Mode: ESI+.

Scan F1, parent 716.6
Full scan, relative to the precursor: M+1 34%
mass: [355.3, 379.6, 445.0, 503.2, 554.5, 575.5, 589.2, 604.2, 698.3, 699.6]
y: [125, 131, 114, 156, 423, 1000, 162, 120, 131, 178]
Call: Ion formula probably C40H78NO9+. This spectrum alone may not be enough to confirm it. Estimated probability 0.65. tR 2963 s. Energy setting: 35.

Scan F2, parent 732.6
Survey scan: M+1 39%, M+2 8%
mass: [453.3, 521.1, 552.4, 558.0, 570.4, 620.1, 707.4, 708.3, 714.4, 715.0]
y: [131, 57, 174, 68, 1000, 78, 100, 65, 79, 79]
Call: Ion formula probably C40H78NO10+. This spectrum alone may not be enough to confirm it. tR 3117 s. Energy setting: 35.

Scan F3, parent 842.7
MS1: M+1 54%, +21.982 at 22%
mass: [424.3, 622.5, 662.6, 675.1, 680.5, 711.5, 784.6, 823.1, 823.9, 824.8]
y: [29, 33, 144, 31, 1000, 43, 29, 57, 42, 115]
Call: Ion formula probably C48H92NO10+. This spectrum alone may not be enough to confirm it. tR 3156 s. Energy setting: 35.

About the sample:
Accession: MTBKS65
